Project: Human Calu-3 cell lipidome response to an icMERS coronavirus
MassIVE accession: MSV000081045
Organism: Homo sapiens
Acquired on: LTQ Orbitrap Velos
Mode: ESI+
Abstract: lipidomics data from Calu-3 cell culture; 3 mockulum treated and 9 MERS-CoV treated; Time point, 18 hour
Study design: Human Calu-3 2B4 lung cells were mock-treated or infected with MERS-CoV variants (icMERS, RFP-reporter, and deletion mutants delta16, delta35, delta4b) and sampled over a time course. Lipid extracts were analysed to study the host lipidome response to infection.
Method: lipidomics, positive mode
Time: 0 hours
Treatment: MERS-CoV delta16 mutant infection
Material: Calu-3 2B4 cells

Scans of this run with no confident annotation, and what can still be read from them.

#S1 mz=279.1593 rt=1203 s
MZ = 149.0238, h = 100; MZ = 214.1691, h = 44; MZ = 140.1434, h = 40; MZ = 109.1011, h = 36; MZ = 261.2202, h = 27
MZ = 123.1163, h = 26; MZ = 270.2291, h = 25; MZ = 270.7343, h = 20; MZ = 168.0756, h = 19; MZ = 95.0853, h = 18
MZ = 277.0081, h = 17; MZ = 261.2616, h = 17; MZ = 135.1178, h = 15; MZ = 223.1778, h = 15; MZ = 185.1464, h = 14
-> Likely formula C16H22O4 ([M+H]+, ion C16H23O4+).

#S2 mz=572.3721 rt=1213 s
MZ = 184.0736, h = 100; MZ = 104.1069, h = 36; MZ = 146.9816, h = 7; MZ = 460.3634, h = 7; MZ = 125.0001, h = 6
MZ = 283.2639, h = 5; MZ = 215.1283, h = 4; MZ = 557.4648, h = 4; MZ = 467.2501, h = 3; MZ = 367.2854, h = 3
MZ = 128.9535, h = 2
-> Tentatively the lipid LPC 22:4 (C30H54NO7P, [M+H]+). Estimated probability 0.50.
Peaks: m/z 104.1069 C5H14NO+; m/z 125.0001 C2H6O4P+; m/z 184.0736 C5H15NO4P+; m/z 215.1283 C11H19O4+; m/z 283.2639 C18H35O2+

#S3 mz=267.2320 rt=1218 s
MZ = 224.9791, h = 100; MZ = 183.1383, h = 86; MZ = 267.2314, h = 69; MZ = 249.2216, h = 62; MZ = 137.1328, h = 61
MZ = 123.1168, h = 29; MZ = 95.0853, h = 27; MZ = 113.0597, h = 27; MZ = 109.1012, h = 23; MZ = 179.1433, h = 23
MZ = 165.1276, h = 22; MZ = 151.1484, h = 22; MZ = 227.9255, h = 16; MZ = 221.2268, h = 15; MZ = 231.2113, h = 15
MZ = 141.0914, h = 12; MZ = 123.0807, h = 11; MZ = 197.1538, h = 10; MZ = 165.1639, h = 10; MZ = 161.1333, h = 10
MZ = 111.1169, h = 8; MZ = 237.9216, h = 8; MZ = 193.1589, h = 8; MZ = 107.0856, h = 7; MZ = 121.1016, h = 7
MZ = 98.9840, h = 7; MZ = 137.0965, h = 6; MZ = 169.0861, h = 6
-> Likely formula C17H30O2 ([M+H]+, ion C17H31O2+). Estimated probability 0.73.
Structure candidates for C17H30O2 [M+H]+, most likely first: 4-dodecyl-2-methyl-2H-furan-5-one, CCCCCCCCCCCCC1=CC(C)OC1=O 22%; Capensifuranone, CCCC(C)CC(C)CC(C)C1OC(=O)C(C)=C1C 7%; 2-heptyl-4-hexyl-2H-furan-5-one, CCCCCCCC1C=C(CCCCCC)C(=O)O1 6%; other 65%
Peaks: m/z 95.0853 C7H11+; m/z 107.0856 C8H11+; m/z 109.1012 C8H13+; m/z 111.1169 C8H15+; m/z 113.0597 C6H9O2+; m/z 121.1016 C9H13+; m/z 123.0807 C8H11O+; m/z 123.1168 C9H15+; m/z 137.0965 C9H13O+; m/z 137.1328 C10H17+; m/z 141.0914 C8H13O2+; m/z 151.1484 C11H19+; m/z 165.1276 C11H17O+; m/z 165.1639 C12H21+; m/z 179.1433 C12H19O+; m/z 183.1383 C11H19O2+; m/z 193.1589 C13H21O+; m/z 197.1538 C12H21O2+; m/z 221.2268 C16H29+; m/z 231.2113 C17H27+; m/z 249.2216 C17H29O+; m/z 267.2314 C17H31O2+ (precursor)

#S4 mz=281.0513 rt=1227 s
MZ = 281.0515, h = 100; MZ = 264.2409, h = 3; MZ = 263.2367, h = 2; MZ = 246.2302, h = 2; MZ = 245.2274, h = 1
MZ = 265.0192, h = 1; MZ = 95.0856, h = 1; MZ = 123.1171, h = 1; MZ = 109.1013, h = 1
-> No annotation.

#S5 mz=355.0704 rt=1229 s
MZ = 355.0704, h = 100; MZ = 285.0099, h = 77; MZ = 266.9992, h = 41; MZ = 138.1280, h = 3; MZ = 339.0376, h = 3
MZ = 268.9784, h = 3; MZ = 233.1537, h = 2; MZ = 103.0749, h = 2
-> Likely siloxane background ion. Estimated probability 0.95.

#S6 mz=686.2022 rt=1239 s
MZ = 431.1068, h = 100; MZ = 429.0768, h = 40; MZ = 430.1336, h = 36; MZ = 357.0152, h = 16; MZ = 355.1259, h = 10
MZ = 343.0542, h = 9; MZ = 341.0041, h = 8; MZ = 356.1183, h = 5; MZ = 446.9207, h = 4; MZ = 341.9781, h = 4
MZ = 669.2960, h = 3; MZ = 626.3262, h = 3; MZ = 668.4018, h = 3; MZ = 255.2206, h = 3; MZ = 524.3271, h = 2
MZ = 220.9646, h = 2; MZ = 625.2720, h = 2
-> Likely siloxane background ion. A better scan would help confirm this. Estimated probability 0.93.

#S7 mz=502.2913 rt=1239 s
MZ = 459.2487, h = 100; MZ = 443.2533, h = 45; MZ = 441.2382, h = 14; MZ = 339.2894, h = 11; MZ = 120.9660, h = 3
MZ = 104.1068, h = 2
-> Likely the lipid LPE 18:1 (C23H46NO7P, [M+Na]+). Estimated probability 0.83.
Peaks: m/z 339.2894 C21H39O3+; m/z 441.2382 C21H39NaO6P+; m/z 443.2533 C21H41NaO6P+; m/z 459.2487 C21H41NaO7P+

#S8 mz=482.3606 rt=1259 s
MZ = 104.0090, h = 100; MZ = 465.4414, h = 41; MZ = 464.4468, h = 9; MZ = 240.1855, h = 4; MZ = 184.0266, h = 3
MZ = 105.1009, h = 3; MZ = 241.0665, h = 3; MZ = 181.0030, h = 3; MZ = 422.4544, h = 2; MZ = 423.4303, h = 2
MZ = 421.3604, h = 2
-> The ion is C24H53NO6P+. A better scan would help confirm this.
